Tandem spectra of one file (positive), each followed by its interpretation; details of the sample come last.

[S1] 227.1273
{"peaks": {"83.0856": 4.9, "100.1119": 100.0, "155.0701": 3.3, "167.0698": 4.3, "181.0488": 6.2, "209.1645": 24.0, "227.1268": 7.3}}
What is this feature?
Ion C12H19O4+, likely [M+H]+ of C12H18O4; structure open. Some main peaks are unassigned, so the spectrum may be mixed. Observed at 1.3 min.

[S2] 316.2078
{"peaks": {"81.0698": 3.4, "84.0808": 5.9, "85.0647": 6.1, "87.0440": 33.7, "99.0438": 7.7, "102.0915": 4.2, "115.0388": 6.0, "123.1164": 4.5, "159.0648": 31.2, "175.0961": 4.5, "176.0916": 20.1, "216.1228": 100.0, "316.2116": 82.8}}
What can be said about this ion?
By mass alone: 115.0388 C5H7O3+, 99.0438 C5H7O2+, 87.0440 C4H7O2+, 85.0647 C5H9O+, 84.0808 C5H10N+. Observed at 1.3 min.

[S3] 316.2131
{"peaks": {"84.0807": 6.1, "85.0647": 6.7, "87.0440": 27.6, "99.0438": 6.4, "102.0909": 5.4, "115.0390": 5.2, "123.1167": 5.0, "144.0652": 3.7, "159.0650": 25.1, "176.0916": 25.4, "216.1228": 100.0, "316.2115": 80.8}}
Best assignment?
By mass alone: 159.0650 C7H11O4+, 123.1167 C9H15+, 115.0390 C5H7O3+, 102.0909 C5H12NO+, 99.0438 C5H7O2+, 87.0440 C4H7O2+, 85.0647 C5H9O+, 84.0807 C5H10N+. Observed at 1.4 min.

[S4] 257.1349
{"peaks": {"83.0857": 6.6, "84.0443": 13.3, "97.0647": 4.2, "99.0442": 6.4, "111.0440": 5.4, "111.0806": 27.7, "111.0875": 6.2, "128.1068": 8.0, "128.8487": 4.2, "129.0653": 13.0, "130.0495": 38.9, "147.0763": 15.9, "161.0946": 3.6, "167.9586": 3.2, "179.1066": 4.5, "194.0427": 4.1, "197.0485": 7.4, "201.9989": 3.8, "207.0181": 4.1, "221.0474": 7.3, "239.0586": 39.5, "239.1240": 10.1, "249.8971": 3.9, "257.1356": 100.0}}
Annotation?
Ion formula probably C11H22NaO5+. This scan alone may not settle the call. Observed at 1.4 min.

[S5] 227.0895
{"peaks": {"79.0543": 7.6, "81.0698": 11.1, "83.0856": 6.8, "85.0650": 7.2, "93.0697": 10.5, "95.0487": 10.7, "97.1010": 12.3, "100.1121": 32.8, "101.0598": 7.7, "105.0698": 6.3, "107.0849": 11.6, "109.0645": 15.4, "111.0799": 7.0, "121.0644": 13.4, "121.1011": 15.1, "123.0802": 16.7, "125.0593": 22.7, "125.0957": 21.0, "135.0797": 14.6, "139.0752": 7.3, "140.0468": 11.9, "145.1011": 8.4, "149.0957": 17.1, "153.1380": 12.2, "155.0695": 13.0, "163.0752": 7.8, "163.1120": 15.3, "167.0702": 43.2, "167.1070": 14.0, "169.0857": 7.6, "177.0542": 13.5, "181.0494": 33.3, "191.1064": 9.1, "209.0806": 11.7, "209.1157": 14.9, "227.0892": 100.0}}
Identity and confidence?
By mass alone: 169.0857 C9H13O3+, 167.0702 C9H11O3+, 149.0957 C10H13O+, 139.0752 C8H11O2+, 125.0593 C7H9O2+, 123.0802 C8H11O+, 121.1011 C9H13+, 121.0644 C8H9O+, 111.0799 C7H11O+, 109.0645 C7H9O+, 107.0849 C8H11+, 105.0698 C8H9+, 101.0598 C5H9O2+, 97.1010 C7H13+, 95.0487 C6H7O+, 93.0697 C7H9+, 85.0650 C5H9O+, 83.0856 C6H11+, 81.0698 C6H9+, 79.0543 C6H7+. Observed at 1.5 min.

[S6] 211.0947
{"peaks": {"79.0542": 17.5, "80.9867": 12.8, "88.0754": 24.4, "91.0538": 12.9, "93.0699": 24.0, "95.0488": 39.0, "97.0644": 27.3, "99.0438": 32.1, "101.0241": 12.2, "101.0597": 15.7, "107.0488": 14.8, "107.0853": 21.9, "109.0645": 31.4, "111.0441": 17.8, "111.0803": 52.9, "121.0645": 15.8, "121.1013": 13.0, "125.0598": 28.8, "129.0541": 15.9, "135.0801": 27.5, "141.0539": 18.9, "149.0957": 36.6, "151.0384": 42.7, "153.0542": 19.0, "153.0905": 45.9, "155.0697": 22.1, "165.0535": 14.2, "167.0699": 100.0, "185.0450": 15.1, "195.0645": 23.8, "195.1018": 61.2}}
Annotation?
Ion formula probably C11H15O4+. Observed at 1.5 min.
Peaks: 195.0645 = C10H11O4+ (loss of CH4); 167.0699 = C9H11O3+ (loss of C2H4O); 165.0535 = C9H9O3+ (loss of C2H6O); 155.0697 = C8H11O3+ (loss of C3H4O); 153.0905 = C9H13O2+ (loss of C2H2O2); 153.0542 = C8H9O3+ (loss of C3H6O); 151.0384 = C8H7O3+ (loss of C3H8O); 149.0957 = C10H13O+ (loss of CH2O3); 141.0539 = C7H9O3+ (loss of C4H6O); 129.0541 = C6H9O3+ (loss of C5H6O); 125.0598 = C7H9O2+ (loss of C4H6O2); 121.1013 = C9H13+ (loss of C2H2O4); 121.0645 = C8H9O+ (loss of C3H6O3); 111.0803 = C7H11O+ (loss of C4H4O3); 111.0441 = C6H7O2+ (loss of C5H8O2); 109.0645 = C7H9O+ (loss of C4H6O3); 107.0853 = C8H11+ (loss of C3H4O4); 107.0488 = C7H7O+ (loss of C4H8O3); 101.0597 = C5H9O2+ (loss of C6H6O2); 101.0241 = C4H5O3+ (loss of C7H10O); 99.0438 = C5H7O2+ (loss of C6H8O2); 97.0644 = C6H9O+ (loss of C5H6O3); 95.0488 = C6H7O+ (loss of C5H8O3); 93.0699 = C7H9+ (loss of C4H6O4); 91.0538 = C7H7+ (loss of C4H8O4); 79.0542 = C6H7+ (loss of C5H8O4)

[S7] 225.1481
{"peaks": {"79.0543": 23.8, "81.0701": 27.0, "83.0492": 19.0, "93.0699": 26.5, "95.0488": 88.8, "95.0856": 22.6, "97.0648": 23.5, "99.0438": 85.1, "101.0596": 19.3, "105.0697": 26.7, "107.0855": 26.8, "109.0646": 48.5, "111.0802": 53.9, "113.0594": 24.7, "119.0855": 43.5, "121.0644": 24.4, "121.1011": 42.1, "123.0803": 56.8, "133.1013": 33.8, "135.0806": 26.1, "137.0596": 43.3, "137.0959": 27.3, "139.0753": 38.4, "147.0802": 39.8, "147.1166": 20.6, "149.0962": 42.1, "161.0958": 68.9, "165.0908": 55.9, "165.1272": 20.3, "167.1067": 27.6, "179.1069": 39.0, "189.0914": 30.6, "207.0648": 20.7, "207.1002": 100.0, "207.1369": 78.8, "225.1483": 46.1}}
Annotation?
Ion C13H21O3+, likely [M+H]+ of C13H20O3; structure open. Observed at 1.6 min.
Peaks: 225.1483 = C13H21O3+ precursor; 207.1369 = C13H19O2+ (loss of H2O); 179.1069 = C11H15O2+ (loss of C2H6O); 167.1067 = C10H15O2+ (loss of C3H6O); 165.1272 = C11H17O+ (loss of C2H4O2); 165.0908 = C10H13O2+ (loss of C3H8O); 161.0958 = C11H13O+ (loss of C2H8O2); 149.0962 = C10H13O+ (loss of C3H8O2); 147.1166 = C11H15+ (loss of C2H6O3); 147.0802 = C10H11O+ (loss of C3H10O2); 139.0753 = C8H11O2+ (loss of C5H10O); 137.0959 = C9H13O+ (loss of C4H8O2); 137.0596 = C8H9O2+ (loss of C5H12O); 133.1013 = C10H13+ (loss of C3H8O3); 123.0803 = C8H11O+ (loss of C5H10O2); 121.1011 = C9H13+ (loss of C4H8O3); 121.0644 = C8H9O+ (loss of C5H12O2); 119.0855 = C9H11+ (loss of C4H10O3); 113.0594 = C6H9O2+ (loss of C7H12O); 111.0802 = C7H11O+ (loss of C6H10O2); 109.0646 = C7H9O+ (loss of C6H12O2); 107.0855 = C8H11+ (loss of C5H10O3); 105.0697 = C8H9+ (loss of C5H12O3); 101.0596 = C5H9O2+ (loss of C8H12O); 99.0438 = C5H7O2+ (loss of C8H14O); 97.0648 = C6H9O+ (loss of C7H12O2); 95.0856 = C7H11+ (loss of C6H10O3); 95.0488 = C6H7O+ (loss of C7H14O2); 93.0699 = C7H9+ (loss of C6H12O3); 83.0492 = C5H7O+ (loss of C8H14O2); 81.0701 = C6H9+ (loss of C7H12O3); 79.0543 = C6H7+ (loss of C7H14O3)

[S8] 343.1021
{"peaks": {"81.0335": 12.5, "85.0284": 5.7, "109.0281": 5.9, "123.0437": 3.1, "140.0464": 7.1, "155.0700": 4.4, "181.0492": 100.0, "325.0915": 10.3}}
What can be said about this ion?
Tentatively COc1cc(C(=O)OCC2OC(O)C(O)C(O)C2O)cc(OC)c1O or a related isomer (C15H20O10, [M+H-H2O]+). Class: Tannins. Observed at 1.7 min.
Possible structures for C15H20O10 [M+H-H2O]+ (probability): COc1cc(C(=O)OCC2OC(O)C(O)C(O)C2O)cc(OC)c1O, p=0.59; Benzoic acid + 1O, 2MeO, O-Hex, COc1cc(C(=O)OC2OC(CO)C(O)C(O)C2O)cc(OC)c1O, p=0.05; not listed, p=0.36
Peaks: 325.0915 = C15H17O8+ (loss of H2O); 181.0492 = C9H9O4+ (loss of C6H10O5); 155.0700 = C8H11O3+ (loss of C7H8O6); 109.0281 = C6H5O2+; 85.0284 = C4H5O2+; 81.0335 = C5H5O+

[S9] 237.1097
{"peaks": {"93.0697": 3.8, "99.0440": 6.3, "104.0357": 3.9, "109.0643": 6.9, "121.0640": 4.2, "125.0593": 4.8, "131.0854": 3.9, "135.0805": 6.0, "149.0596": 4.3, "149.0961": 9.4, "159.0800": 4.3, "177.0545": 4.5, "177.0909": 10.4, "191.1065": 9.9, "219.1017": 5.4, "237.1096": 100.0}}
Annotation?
Ion formula probably C11H18NaO4+. Another ion of the same compound would help confirm this. Observed at 1.7 min.
Peaks: 237.1096 = C11H18NaO4+ precursor; 177.0909 = C11H13O2+ (loss of H5NaO2); 159.0800 = C11H11O+ (loss of H7NaO3); 149.0961 = C10H13O+ (loss of CH5NaO3); 149.0596 = C9H9O2+ (loss of C2H9NaO2); 131.0854 = C10H11+ (loss of CH7NaO4); 125.0593 = C7H9O2+ (loss of C4H9NaO2); 121.0640 = C8H9O+ (loss of C3H9NaO3); 109.0643 = C7H9O+ (loss of C4H9NaO3); 99.0440 = C5H7O2+ (loss of C6H11NaO2); 93.0697 = C7H9+ (loss of C4H9NaO4)

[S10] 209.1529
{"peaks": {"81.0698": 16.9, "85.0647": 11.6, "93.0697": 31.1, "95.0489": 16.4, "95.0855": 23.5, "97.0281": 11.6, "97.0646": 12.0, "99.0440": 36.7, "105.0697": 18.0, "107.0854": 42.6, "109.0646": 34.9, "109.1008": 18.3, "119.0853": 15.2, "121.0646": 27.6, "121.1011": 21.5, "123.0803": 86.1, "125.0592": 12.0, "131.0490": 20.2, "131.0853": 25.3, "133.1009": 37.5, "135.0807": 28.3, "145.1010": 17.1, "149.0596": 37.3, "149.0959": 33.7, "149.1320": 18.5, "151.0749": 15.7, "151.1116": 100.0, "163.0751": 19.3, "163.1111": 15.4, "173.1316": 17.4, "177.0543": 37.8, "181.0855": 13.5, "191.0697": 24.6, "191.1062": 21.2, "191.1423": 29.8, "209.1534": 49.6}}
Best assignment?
Ion C13H21O2+, likely [M+H]+ of C13H20O2; structure open. Observed at 1.7 min.
Peaks: 209.1534 = C13H21O2+ precursor; 191.1423 = C13H19O+ (loss of H2O); 173.1316 = C13H17+ (loss of 2 H2O); 163.1111 = C11H15O+ (loss of C2H6O); 151.1116 = C10H15O+ (loss of C3H6O); 151.0749 = C9H11O2+ (loss of C4H10); 149.1320 = C11H17+ (loss of C2H4O2); 149.0959 = C10H13O+ (loss of C3H8O); 145.1010 = C11H13+ (loss of C2H8O2); 133.1009 = C10H13+ (loss of C3H8O2); 131.0853 = C10H11+ (loss of C3H10O2); 125.0592 = C7H9O2+ (loss of C6H12); 123.0803 = C8H11O+ (loss of C5H10O); 121.1011 = C9H13+ (loss of C4H8O2); 121.0646 = C8H9O+ (loss of C5H12O); 119.0853 = C9H11+ (loss of C4H10O2); 109.1008 = C8H13+ (loss of C5H8O2); 109.0646 = C7H9O+ (loss of C6H12O); 107.0854 = C8H11+ (loss of C5H10O2); 105.0697 = C8H9+ (loss of C5H12O2); 99.0440 = C5H7O2+ (loss of C8H14); 97.0646 = C6H9O+ (loss of C7H12O); 97.0281 = C5H5O2+ (loss of C8H16); 95.0855 = C7H11+ (loss of C6H10O2); 95.0489 = C6H7O+ (loss of C7H14O); 93.0697 = C7H9+ (loss of C6H12O2); 85.0647 = C5H9O+ (loss of C8H12O); 81.0698 = C6H9+ (loss of C7H12O2)

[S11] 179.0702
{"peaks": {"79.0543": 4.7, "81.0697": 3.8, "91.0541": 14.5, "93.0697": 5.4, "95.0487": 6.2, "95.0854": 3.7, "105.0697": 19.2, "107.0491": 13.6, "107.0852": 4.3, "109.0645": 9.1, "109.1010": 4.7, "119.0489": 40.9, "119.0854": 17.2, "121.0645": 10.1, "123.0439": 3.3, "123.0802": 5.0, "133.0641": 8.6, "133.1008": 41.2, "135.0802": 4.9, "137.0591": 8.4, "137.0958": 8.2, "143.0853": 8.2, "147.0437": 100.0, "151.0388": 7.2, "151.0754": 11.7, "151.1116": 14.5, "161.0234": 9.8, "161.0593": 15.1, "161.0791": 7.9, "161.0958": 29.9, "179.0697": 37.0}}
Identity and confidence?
Tentatively Methyl 4-hydroxycinnamate, COC(=O)C=Cc1ccc(O)cc1 or a related isomer (C10H10O3, [M+H]+). Observed at 1.8 min.
Possible structures for C10H10O3 [M+H]+ (probability): Methyl 4-hydroxycinnamate, COC(=O)C=Cc1ccc(O)cc1, p=0.34; Coniferyl aldehyde, COc1cc(C=CC=O)ccc1O, p=0.07; not listed, p=0.59
Peaks: 179.0697 = C10H11O3+ precursor; 161.0593 = C10H9O2+ (loss of H2O); 151.0754 = C9H11O2+ (loss of CO); 151.0388 = C8H7O3+ (loss of C2H4); 147.0437 = C9H7O2+ (loss of CH4O); 137.0591 = C8H9O2+ (loss of C2H2O); 133.0641 = C9H9O+ (loss of CH2O2); 123.0802 = C8H11O+ (loss of C2O2); 121.0645 = C8H9O+ (loss of C2H2O2); 119.0489 = C8H7O+ (loss of C2H4O2); 109.0645 = C7H9O+ (loss of C3H2O2); 107.0852 = C8H11+ (loss of C2O3); 107.0491 = C7H7O+ (loss of C3H4O2); 105.0697 = C8H9+ (loss of C2H2O3); 95.0487 = C6H7O+ (loss of C4H4O2); 93.0697 = C7H9+ (loss of C3H2O3); 91.0541 = C7H7+ (loss of C3H4O3); 79.0543 = C6H7+ (loss of C4H4O3)

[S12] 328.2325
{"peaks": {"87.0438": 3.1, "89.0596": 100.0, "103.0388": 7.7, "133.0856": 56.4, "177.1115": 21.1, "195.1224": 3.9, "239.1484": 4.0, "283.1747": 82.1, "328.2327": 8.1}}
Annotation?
Tentatively CCOCCOCCOCCOCCOCCOCCO (C14H30O7, [M+NH4]+). Class: Organooxygen compounds. Observed at 1.8 min.
Possible structures for C14H30O7 [M+NH4]+ (probability): CCOCCOCCOCCOCCOCCOCCO, p=0.63; not listed, p=0.37
Peaks: 328.2327 = C14H34NO7+ precursor; 283.1747 = C12H27O7+ (loss of C2H7N); 177.1115 = C8H17O4+ (loss of C6H17NO3); 133.0856 = C6H13O3+ (loss of C8H21NO4); 103.0388 = C4H7O3+; 89.0596 = C4H9O2+

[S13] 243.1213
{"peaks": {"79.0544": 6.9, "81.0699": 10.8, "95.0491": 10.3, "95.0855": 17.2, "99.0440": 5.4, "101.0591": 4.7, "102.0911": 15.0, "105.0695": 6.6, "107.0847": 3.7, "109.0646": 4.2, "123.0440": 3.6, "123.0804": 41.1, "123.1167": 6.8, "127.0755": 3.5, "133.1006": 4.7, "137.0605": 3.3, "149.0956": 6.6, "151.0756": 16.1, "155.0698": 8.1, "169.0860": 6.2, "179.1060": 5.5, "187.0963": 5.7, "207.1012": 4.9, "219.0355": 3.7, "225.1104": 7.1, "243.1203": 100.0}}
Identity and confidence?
Tentatively Lidamidine, CNC(=N)NC(=O)Nc1c(C)cccc1C (C11H16N4O, [M+Na]+). This scan alone may not settle the call. Observed at 1.8 min.
Possible structures for C11H16N4O [M+Na]+ (probability): Lidamidine, CNC(=N)NC(=O)Nc1c(C)cccc1C, p=0.57; not listed, p=0.43
Peaks: 243.1203 = C11H16N4NaO+ precursor; 225.1104 = C11H14N4Na+ (loss of H2O); 187.0963 = C10H14NNaO+•; 179.1060 = C9H13N3O+•; 169.0860 = C10H12NNa+•; 155.0698 = C9H10NNa+•; 123.1167 = C9H15+ (loss of C2HN4NaO); 123.0804 = C8H11O+ (loss of C3H5N4Na); 109.0646 = C7H9O+ (loss of C4H7N4Na); 107.0847 = C8H11+ (loss of C3H5N4NaO); 105.0695 = C8H9+ (loss of C3H7N4NaO); 102.0911 = C5H12NO+ (loss of C6H4N3Na); 95.0855 = C7H11+ (loss of C4H5N4NaO); 95.0491 = C6H7O+ (loss of C5H9N4Na); 81.0699 = C6H9+ (loss of C5H7N4NaO); 79.0544 = C6H7+ (loss of C5H9N4NaO)

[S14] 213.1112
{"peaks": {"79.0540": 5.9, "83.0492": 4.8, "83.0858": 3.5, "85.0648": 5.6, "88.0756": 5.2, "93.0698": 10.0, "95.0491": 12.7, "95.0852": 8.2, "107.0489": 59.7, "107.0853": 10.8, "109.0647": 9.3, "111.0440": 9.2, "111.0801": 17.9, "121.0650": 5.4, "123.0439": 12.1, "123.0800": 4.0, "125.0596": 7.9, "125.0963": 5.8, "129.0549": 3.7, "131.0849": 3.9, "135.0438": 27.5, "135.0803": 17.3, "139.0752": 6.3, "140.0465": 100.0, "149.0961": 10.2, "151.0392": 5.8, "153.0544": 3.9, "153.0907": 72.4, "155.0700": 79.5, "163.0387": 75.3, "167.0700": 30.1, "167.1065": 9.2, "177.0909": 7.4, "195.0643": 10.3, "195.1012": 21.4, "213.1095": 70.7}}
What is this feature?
Neutral losses: H2O to 195.1012, C2H6O to 167.0700, C2H4O2 to 153.0907, CH2O2 + H2O to 149.0961. By mass alone: 167.1065 C10H15O2+, 167.0700 C9H11O3+, 155.0700 C8H11O3+, 153.0907 C9H13O2+, 149.0961 C10H13O+, 139.0752 C8H11O2+, 125.0596 C7H9O2+, 123.0439 C7H7O2+, 121.0650 C8H9O+, 111.0801 C7H11O+, 111.0440 C6H7O2+, 109.0647 C7H9O+, 107.0853 C8H11+, 107.0489 C7H7O+, 95.0852 C7H11+, 95.0491 C6H7O+, 93.0698 C7H9+, 88.0756 C4H10NO+, 85.0648 C5H9O+, 79.0540 C6H7+. Observed at 1.8 min.

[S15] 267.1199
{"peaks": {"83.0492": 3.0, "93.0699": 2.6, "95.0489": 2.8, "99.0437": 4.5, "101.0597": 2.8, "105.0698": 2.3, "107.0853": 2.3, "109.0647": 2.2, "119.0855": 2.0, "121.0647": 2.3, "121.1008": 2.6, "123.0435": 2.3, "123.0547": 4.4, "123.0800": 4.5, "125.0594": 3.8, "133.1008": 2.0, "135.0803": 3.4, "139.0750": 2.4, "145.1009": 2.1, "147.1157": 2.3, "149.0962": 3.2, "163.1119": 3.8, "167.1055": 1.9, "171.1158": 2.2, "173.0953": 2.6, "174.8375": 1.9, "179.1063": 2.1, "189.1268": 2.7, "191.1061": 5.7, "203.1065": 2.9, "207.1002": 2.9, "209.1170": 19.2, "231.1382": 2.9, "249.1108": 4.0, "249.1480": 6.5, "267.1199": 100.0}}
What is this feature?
Ion C12H20NaO5+, likely [M+Na]+ of C12H20O5; structure open. Observed at 1.9 min.
Peaks: 267.1199 = C12H20NaO5+ precursor; 209.1170 = C12H17O3+ (loss of H3NaO2); 191.1061 = C12H15O2+ (loss of H5NaO3); 179.1063 = C11H15O2+ (loss of CH5NaO3); 173.0953 = C12H13O+ (loss of H7NaO4); 167.1055 = C10H15O2+ (loss of C2H5NaO3); 163.1119 = C11H15O+ (loss of CH5NaO4); 149.0962 = C10H13O+ (loss of C2H7NaO4); 147.1157 = C11H15+ (loss of CH5NaO5); 145.1009 = C11H13+ (loss of CH7NaO5); 139.0750 = C8H11O2+ (loss of C4H9NaO3); 133.1008 = C10H13+ (loss of C2H7NaO5); 125.0594 = C7H9O2+ (loss of C5H11NaO3); 123.0800 = C8H11O+ (loss of C4H9NaO4); 123.0435 = C7H7O2+ (loss of C5H13NaO3); 121.1008 = C9H13+ (loss of C3H7NaO5); 121.0647 = C8H9O+ (loss of C4H11NaO4); 119.0855 = C9H11+ (loss of C3H9NaO5); 109.0647 = C7H9O+ (loss of C5H11NaO4); 107.0853 = C8H11+ (loss of C4H9NaO5); 105.0698 = C8H9+ (loss of C4H11NaO5); 101.0597 = C5H9O2+ (loss of C7H11NaO3); 99.0437 = C5H7O2+ (loss of C7H13NaO3); 95.0489 = C6H7O+ (loss of C6H13NaO4); 93.0699 = C7H9+ (loss of C5H11NaO5); 83.0492 = C5H7O+ (loss of C7H13NaO4)

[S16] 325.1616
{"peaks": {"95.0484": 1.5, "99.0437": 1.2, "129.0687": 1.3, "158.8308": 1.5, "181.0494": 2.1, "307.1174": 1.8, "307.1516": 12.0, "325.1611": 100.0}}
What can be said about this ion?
Ion C15H26NaO6+, likely [M+Na]+ of C15H26O6; structure open. Observed at 1.9 min.
Peaks: 325.1611 = C15H26NaO6+ precursor; 307.1516 = C15H24NaO5+ (loss of H2O); 99.0437 = C5H7O2+; 95.0484 = C6H7O+

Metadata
Source given for the study: Homo sapiens
Instrument: Q Exactive
Preparation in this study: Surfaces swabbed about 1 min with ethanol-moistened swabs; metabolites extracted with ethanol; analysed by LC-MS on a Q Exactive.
Extract: ethanol
Setting: house
Material: surface swab
Study: Homechem LCMS data
